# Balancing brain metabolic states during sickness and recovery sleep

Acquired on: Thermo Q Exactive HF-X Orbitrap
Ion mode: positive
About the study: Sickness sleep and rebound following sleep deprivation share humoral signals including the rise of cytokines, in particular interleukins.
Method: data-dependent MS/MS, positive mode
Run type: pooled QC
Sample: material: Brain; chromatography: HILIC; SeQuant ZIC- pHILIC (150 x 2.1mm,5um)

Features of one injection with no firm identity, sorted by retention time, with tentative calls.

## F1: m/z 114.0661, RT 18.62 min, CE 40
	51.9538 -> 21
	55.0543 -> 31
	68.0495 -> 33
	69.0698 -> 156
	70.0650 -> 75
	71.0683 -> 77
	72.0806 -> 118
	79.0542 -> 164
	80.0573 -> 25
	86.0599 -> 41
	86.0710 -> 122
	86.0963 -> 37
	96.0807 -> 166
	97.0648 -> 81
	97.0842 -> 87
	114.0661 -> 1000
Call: Ion C4H8N3O+, likely [M+H]+ of C4H7N3O; structure open. The spectrum may be mixed.

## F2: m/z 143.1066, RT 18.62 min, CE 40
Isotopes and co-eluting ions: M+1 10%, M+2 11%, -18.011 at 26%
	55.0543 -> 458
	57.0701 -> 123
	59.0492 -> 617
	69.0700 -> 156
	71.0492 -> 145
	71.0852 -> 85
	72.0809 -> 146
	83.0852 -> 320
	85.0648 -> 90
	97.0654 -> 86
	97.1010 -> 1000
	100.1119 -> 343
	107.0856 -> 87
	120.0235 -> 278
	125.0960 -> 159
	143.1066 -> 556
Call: Fragment formulas: 125.0960 C8H13O+, 97.1010 C7H13+, 83.0852 C6H11+, 69.0700 C5H9+, 59.0492 C3H7O+, 55.0543 C4H7+. Ion C8H15O2+, likely [M+H]+ of C8H14O2; structure open. Estimated probability 0.71.

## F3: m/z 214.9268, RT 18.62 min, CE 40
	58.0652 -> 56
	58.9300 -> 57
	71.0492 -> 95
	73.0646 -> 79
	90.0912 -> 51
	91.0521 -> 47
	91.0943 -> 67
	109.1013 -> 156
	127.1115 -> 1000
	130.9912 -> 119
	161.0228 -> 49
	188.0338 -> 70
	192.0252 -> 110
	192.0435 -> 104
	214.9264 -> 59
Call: The ion is CH6KO6P2+. Another ion of the same compound would help confirm this. Much of the strong signal is not assigned to this ion. The spectrum may be mixed.

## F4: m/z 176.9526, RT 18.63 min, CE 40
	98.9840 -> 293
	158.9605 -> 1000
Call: Likely inorganic or metal-containing ion. Estimated probability 0.80. The spectrum may be mixed.

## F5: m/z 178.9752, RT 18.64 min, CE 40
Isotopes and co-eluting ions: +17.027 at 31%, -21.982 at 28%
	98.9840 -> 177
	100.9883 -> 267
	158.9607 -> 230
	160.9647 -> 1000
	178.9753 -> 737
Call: Likely inorganic or metal-containing ion. Estimated probability 0.80.

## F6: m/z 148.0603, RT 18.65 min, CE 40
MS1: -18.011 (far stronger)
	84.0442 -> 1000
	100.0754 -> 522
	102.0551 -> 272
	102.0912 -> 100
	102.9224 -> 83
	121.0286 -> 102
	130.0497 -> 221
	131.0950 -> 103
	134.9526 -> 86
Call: Fragment formulas: 130.0497 C5H8NO3+, 102.0551 C4H8NO2+, 84.0442 C4H6NO+. [M+H]+ of C5H9NO4; probably glutamic acid, NC(CCC(=O)O)C(=O)O or a near isomer. Likely class: Carboxylic acids and derivatives. Estimated probability 0.72.
Possible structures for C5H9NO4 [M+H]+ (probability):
  glutamic acid, NC(CCC(=O)O)C(=O)O: 0.43
  something else: 0.57

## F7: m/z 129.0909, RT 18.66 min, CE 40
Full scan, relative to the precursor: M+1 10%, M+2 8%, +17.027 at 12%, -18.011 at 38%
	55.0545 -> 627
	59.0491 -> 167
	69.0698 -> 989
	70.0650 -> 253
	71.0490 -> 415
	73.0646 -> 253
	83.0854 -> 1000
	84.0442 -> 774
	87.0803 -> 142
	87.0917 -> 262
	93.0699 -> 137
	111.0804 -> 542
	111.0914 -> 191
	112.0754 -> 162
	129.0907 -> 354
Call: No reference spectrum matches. Formula: undetermined. Mass differences fit H2O to 111.0804, C2H2O to 87.0803, CH2O2 to 83.0854, C2H4O2 to 69.0698. Low-mass fragments fit 111.0804 C7H11O+, 87.0917 C4H11N2+, 84.0442 C4H6NO+, 83.0854 C6H11+, 73.0646 C4H9O+, 71.0490 C4H7O+, 69.0698 C5H9+, 55.0545 C4H7+. Often a marker: 84.0442 (glutamate or glutamine fragment); isomers are possible.

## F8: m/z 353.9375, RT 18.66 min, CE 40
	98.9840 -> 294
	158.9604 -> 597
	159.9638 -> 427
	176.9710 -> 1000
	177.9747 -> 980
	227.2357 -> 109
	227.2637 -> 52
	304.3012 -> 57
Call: Likely inorganic or metal-containing ion. Estimated probability 0.80.

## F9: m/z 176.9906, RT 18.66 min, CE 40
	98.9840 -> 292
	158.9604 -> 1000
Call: Likely inorganic or metal-containing ion. Estimated probability 0.80. The spectrum may be mixed.

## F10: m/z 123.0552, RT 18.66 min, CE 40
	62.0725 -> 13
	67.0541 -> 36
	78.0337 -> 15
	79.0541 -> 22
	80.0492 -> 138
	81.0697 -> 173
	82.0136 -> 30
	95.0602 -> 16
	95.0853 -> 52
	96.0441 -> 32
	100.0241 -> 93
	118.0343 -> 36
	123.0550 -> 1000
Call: Fragment formulas: 80.0492 C5H6N+, 67.0541 C5H7+. The ion is C6H7N2O+. The spectrum may be mixed.

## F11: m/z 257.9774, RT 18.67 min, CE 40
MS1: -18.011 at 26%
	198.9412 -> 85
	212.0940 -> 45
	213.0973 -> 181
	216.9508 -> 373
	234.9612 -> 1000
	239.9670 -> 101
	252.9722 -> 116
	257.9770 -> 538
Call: Likely inorganic or metal-containing ion. Estimated probability 0.80.

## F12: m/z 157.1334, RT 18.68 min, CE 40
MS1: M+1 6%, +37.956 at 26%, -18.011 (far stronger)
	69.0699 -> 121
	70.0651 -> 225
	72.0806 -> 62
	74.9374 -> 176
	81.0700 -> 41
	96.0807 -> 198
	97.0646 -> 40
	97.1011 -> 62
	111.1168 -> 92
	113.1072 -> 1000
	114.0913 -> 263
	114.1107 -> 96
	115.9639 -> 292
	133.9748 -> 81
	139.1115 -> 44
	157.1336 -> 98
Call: Main product ions: 114.0913 C6H12NO+, 113.1072 C6H13N2+, 97.1011 C7H13+, 96.0807 C6H10N+, 70.0651 C4H8N+, 69.0699 C5H9+. Ion C8H17N2O+, likely [M+H]+ of C8H16N2O; structure open. Estimated probability 0.75.

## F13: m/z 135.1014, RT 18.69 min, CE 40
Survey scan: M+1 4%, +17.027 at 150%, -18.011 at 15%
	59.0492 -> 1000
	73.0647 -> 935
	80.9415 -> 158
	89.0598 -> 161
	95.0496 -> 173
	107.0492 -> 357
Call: Assigned ions: 73.0647 C4H9O+, 59.0492 C3H7O+. Tentatively Diglyme, COCCOCCOC or a related isomer (C6H14O3, [M+H]+). Likely class: Organooxygen compounds. Estimated probability 0.51.
Possible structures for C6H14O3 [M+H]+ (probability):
  Diglyme, COCCOCCOC: 0.40
  something else: 0.60

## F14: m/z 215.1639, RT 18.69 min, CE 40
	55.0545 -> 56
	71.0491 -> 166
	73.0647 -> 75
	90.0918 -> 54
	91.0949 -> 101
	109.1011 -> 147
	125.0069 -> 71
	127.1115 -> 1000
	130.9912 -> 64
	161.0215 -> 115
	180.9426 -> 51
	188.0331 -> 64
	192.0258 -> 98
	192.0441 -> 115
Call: Ion C12H23O3+, likely [M+H]+ of C12H22O3; structure open. This scan alone may not settle the call. Estimated probability 0.71. The spectrum may be mixed.

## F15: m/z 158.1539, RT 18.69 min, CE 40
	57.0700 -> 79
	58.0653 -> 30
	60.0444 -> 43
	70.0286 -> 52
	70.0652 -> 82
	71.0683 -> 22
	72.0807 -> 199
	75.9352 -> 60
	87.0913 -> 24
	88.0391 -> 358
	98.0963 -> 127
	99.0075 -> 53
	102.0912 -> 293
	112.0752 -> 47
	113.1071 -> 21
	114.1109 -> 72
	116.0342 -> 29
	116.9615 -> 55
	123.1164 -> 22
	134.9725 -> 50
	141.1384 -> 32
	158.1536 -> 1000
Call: Fragments: 102.0912 C5H12NO+, 98.0963 C6H12N+, 72.0807 C4H10N+, 70.0652 C4H8N+, 60.0444 C2H6NO+, 57.0700 C4H9+. Ion C9H20NO+, likely [M+H]+ of C9H19NO; structure open. Estimated probability 0.87. The spectrum may be mixed.

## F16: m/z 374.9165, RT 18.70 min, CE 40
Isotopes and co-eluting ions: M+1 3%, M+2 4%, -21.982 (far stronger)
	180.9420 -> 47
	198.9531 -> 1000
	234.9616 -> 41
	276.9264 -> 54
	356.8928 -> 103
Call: Likely inorganic or metal-containing ion. Estimated probability 0.80.

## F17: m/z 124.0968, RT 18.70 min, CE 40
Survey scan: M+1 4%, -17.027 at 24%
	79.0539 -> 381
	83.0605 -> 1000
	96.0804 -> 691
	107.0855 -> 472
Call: Best ion formula, uncertain: C4H14NO3+.

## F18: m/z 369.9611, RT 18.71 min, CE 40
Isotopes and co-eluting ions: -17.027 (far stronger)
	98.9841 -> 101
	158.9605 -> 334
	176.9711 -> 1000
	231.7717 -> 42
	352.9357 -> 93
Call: Likely inorganic or metal-containing ion. Estimated probability 0.80.

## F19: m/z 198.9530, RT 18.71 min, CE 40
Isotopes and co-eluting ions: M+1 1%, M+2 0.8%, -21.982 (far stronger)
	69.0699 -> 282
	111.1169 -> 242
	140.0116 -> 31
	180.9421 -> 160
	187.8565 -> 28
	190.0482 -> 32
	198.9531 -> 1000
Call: The ion is CH6NaO6P2+.

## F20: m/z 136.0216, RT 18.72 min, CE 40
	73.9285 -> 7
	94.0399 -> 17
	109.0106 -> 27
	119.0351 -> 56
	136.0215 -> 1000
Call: Best ion formula, uncertain: C7H6NS+. The spectrum may be mixed.

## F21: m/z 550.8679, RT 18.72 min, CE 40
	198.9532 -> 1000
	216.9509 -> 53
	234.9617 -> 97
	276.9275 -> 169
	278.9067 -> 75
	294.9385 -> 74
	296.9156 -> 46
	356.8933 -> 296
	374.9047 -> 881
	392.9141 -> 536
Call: Likely inorganic or metal-containing ion. Estimated probability 0.80. The spectrum may be mixed.

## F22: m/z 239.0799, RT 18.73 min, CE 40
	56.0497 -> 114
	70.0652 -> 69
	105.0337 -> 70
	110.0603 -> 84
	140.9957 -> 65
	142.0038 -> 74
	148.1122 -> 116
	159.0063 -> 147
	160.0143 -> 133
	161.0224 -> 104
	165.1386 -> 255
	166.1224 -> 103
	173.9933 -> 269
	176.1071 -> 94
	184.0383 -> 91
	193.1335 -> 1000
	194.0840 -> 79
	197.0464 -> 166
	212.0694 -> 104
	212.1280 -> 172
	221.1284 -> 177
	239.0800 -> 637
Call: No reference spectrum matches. Formula: undetermined. Low-mass fragments fit 110.0603 C6H8NO+, 70.0652 C4H8N+, 56.0497 C3H6N+. The spectrum may be mixed.
